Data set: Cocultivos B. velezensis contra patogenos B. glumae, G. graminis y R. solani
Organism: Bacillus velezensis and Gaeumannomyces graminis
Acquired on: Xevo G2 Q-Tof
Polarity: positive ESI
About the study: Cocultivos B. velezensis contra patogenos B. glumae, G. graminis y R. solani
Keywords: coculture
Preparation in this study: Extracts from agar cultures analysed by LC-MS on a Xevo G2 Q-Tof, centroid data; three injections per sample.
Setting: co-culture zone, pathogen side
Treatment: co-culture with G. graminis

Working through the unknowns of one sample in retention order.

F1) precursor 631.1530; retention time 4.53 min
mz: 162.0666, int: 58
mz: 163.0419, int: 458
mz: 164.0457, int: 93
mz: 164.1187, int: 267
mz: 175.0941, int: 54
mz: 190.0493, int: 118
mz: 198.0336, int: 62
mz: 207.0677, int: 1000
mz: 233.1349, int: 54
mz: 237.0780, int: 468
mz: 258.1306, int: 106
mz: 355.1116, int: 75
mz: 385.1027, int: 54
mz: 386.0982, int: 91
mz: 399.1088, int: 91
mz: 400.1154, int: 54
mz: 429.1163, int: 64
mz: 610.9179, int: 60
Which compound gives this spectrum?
Low-mass fragments fit 164.1187 C9H14N3+, 162.0666 C8H8N3O+.

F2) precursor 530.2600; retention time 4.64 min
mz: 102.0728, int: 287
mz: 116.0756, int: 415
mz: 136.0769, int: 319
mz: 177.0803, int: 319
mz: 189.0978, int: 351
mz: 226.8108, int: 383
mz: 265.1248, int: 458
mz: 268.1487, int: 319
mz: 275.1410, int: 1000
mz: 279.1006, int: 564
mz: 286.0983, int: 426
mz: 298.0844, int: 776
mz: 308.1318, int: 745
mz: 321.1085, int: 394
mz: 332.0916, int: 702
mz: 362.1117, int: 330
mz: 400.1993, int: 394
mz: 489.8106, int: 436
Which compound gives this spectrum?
Low-mass fragments fit 136.0769 C8H10NO+. Commonly read as 136.0769 (tyrosine immonium), though other structures fit.

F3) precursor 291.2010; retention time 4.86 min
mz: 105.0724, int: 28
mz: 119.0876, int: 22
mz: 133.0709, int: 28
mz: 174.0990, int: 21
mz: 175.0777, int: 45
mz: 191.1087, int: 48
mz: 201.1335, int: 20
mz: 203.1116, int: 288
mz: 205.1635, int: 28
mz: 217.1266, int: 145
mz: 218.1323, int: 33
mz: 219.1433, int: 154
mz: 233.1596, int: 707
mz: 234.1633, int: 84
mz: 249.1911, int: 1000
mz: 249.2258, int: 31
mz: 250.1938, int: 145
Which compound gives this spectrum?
Ranked ion formulas (unconfirmed): C15H31O3S+, score 0.38.

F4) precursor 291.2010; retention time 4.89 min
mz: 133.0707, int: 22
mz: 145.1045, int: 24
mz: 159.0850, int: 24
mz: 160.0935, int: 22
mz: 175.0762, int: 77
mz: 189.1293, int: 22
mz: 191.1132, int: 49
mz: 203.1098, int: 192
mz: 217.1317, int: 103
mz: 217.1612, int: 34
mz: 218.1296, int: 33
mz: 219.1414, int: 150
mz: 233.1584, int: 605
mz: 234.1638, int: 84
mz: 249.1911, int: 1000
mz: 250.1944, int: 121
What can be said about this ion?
Ranked ion formulas (unconfirmed): C15H31O3S+, score 0.21.

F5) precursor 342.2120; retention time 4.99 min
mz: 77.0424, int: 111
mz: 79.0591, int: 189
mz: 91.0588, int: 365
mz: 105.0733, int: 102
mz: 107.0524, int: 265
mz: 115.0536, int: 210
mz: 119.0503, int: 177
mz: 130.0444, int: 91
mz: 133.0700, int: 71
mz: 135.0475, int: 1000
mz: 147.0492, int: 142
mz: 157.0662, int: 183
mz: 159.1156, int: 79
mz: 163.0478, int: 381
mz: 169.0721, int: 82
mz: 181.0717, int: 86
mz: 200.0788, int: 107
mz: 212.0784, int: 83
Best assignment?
Best ion formula, uncertain: C18H32NO3S+. Confidence 0.86.
Peak formulas, by exact mass: 77.0424 = C3H9S+; 91.0588 = C4H11S+; 105.0733 = C5H13S+; 107.0524 = C4H11OS+; 119.0503 = C8H7O+; 133.0700 = C6H13OS+; 135.0475 = C5H11O2S+; 147.0492 = C6H11O2S+; 157.0662 = C11H9O+

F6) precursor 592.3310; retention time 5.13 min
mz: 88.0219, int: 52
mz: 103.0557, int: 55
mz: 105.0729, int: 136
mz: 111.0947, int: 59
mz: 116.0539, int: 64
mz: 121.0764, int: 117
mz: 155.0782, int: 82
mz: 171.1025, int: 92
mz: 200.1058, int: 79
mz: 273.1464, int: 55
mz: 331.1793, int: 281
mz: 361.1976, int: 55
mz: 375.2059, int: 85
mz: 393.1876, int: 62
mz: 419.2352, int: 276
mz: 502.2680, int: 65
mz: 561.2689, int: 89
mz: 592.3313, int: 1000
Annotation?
Low-mass fragments fit 121.0764 C7H9N2+, 103.0557 C8H7+.

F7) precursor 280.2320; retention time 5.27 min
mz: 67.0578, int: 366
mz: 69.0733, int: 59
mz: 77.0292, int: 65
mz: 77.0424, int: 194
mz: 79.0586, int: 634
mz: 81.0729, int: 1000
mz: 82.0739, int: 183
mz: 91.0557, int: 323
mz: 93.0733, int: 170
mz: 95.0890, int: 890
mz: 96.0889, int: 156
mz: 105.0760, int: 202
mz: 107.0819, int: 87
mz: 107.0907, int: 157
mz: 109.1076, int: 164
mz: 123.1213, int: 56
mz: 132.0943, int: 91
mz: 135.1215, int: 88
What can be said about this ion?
No confident match or formula.

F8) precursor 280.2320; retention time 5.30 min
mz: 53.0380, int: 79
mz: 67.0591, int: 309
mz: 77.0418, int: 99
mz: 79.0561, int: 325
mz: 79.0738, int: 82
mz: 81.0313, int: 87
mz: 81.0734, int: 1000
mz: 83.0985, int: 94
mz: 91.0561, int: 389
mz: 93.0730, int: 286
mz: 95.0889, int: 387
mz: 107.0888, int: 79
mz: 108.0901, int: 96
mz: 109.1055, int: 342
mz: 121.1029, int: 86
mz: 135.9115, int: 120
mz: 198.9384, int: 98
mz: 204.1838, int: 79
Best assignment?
Not annotated.

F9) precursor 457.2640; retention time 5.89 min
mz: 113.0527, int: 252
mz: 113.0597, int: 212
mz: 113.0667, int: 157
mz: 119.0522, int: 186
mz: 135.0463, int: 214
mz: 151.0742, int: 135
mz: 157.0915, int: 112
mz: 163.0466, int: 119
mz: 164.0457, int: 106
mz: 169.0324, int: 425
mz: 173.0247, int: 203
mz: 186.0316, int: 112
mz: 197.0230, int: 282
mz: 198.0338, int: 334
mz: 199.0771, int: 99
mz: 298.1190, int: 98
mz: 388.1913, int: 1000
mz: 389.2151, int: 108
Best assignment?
No annotation.

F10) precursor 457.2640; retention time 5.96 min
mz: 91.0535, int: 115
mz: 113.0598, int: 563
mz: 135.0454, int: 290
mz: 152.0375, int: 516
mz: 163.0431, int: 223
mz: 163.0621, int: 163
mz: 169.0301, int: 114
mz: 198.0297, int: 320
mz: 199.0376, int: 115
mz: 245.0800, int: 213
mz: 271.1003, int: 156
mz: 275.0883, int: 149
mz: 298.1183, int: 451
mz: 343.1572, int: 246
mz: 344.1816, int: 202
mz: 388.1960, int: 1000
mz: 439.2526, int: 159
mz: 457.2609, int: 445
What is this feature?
Neutral losses: H2O to 439.2526.

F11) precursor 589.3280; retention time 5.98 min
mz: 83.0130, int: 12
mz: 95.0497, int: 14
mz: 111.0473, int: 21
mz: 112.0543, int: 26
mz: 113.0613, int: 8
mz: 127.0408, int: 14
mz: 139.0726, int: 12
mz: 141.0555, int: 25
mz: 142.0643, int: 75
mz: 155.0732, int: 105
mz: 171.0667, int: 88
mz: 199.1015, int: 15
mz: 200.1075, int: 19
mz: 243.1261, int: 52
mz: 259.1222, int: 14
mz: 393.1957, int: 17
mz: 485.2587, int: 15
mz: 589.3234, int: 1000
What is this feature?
Low-mass fragments fit 141.0555 C7H9O3+, 113.0613 C6H9O2+, 95.0497 C6H7O+, 83.0130 C4H3O2+.

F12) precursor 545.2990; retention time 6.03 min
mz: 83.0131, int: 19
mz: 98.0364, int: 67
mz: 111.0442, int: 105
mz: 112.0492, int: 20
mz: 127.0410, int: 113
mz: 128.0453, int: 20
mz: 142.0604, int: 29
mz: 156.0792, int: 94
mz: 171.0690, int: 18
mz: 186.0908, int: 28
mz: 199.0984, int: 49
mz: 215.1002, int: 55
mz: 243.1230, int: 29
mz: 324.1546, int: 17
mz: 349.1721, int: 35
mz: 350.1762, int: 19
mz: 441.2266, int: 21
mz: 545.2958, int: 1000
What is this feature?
Low-mass fragments fit 83.0131 C4H3O2+.

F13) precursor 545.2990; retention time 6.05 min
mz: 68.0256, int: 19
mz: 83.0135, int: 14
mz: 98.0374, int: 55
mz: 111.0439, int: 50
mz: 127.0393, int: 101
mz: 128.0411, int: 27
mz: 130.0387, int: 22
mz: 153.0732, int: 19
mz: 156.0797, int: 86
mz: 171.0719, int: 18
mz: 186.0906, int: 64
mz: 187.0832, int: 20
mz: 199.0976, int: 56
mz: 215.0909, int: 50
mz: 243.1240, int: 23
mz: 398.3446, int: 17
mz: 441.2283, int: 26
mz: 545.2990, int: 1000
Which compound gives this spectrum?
Low-mass fragments fit 83.0135 C4H3O2+.

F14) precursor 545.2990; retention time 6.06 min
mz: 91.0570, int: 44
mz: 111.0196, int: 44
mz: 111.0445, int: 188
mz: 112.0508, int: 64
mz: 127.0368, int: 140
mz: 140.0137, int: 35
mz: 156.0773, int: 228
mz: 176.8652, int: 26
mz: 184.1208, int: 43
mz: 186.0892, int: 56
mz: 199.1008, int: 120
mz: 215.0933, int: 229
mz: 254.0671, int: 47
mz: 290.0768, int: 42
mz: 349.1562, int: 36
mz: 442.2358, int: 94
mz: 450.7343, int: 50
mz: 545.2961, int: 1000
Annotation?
Low-mass fragments fit 156.0773 C6H10N3O2+, 111.0196 C4H3N2O2+.

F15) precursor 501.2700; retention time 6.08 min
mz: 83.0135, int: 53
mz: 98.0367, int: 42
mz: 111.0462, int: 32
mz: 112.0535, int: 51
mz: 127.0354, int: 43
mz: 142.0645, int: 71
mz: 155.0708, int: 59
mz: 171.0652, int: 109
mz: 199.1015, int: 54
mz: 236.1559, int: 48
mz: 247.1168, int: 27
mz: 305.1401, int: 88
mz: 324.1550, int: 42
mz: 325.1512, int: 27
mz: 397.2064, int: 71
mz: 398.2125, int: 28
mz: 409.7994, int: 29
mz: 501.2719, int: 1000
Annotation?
Low-mass fragments fit 83.0135 C4H3O2+.

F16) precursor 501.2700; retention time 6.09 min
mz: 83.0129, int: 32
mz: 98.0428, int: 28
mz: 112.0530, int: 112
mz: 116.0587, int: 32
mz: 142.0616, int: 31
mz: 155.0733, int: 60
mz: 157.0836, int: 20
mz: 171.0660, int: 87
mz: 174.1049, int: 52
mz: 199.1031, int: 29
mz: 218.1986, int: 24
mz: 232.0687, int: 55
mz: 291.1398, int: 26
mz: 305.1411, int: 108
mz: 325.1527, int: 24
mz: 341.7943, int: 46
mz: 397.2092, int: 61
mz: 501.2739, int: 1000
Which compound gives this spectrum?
Low-mass fragments fit 142.0616 C5H8N3O2+, 83.0129 C4H3O2+.

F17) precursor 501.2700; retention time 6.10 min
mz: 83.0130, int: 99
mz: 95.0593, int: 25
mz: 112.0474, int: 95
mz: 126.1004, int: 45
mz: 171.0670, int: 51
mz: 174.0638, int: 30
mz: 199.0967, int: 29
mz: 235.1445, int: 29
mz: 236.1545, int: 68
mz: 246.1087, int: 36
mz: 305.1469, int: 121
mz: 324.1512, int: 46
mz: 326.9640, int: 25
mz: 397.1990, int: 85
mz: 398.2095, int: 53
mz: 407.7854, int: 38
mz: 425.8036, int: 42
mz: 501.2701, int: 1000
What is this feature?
Low-mass fragments fit 83.0130 C4H3O2+.

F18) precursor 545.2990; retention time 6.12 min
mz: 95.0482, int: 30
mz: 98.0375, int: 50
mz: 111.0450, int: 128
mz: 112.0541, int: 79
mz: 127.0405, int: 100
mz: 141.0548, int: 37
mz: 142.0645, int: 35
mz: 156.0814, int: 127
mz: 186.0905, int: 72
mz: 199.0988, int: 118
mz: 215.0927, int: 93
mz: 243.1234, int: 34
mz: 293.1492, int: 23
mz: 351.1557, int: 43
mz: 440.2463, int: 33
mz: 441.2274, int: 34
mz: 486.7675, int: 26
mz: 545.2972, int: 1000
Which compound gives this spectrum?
Low-mass fragments fit 156.0814 C11H10N+, 127.0405 C6H7O3+, 111.0450 C6H7O2+.

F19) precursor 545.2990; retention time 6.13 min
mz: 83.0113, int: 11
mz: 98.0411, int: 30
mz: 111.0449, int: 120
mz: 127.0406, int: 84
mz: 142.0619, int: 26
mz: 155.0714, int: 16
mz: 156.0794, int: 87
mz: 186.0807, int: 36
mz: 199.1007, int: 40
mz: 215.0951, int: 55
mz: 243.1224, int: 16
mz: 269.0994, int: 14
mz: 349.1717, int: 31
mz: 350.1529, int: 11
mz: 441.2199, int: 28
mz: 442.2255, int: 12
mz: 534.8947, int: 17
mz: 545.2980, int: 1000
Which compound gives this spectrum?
Low-mass fragments fit 155.0714 C8H11O3+, 142.0619 C5H8N3O2+, 127.0406 C6H7O3+, 111.0449 C6H7O2+.

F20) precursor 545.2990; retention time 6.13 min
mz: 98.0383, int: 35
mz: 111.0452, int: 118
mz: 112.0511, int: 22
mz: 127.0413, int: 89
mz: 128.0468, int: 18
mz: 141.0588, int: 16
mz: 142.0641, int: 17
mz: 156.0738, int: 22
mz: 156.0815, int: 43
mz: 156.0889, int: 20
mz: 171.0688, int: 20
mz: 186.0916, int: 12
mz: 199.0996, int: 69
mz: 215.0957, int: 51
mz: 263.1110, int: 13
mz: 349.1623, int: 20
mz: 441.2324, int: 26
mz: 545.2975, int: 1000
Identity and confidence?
Low-mass fragments fit 156.0815 C11H10N+, 111.0452 C6H7O2+.

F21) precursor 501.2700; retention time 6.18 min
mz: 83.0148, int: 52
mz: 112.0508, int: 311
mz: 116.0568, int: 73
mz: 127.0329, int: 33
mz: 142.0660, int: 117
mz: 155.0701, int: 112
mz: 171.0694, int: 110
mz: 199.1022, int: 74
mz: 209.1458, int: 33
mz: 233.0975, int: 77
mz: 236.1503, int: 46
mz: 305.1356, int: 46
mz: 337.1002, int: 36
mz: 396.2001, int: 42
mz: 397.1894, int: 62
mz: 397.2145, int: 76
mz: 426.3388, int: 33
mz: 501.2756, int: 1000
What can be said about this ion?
Low-mass fragments fit 142.0660 C10H8N+, 112.0508 C4H6N3O+.

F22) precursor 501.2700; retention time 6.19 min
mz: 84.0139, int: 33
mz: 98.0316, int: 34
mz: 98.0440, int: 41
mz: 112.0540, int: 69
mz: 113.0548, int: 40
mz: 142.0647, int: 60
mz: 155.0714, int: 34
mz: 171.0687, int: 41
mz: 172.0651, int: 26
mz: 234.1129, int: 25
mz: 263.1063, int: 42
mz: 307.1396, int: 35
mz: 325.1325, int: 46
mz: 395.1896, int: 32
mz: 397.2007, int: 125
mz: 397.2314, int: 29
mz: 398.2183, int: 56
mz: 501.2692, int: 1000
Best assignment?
Low-mass fragments fit 155.0714 C8H11O3+.

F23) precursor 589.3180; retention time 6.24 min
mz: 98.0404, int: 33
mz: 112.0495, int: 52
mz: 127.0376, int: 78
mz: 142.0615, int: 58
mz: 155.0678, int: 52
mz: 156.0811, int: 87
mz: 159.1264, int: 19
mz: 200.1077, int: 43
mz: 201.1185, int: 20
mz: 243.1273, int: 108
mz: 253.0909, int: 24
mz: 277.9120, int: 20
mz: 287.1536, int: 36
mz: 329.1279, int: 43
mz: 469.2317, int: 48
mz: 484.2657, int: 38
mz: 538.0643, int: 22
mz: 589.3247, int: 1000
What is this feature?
Low-mass fragments fit 156.0811 C11H10N+, 142.0615 C5H8N3O2+.

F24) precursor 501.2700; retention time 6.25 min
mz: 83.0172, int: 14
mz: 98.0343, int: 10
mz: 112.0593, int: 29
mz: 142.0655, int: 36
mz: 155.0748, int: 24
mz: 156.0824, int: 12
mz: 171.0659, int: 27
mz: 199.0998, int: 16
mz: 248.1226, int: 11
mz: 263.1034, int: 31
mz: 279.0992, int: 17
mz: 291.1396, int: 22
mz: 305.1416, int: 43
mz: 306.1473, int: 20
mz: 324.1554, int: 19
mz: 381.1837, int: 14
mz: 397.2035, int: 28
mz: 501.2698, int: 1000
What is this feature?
Low-mass fragments fit 156.0824 C11H10N+, 142.0655 C10H8N+.

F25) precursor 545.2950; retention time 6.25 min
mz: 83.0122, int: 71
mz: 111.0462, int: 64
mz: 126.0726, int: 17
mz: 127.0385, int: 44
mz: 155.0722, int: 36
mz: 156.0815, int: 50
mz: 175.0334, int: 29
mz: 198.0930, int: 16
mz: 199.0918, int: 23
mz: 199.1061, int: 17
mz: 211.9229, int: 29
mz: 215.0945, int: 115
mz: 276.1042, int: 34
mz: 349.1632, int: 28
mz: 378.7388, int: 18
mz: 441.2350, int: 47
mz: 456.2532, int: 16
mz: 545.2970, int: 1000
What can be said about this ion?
Low-mass fragments fit 156.0815 C11H10N+.
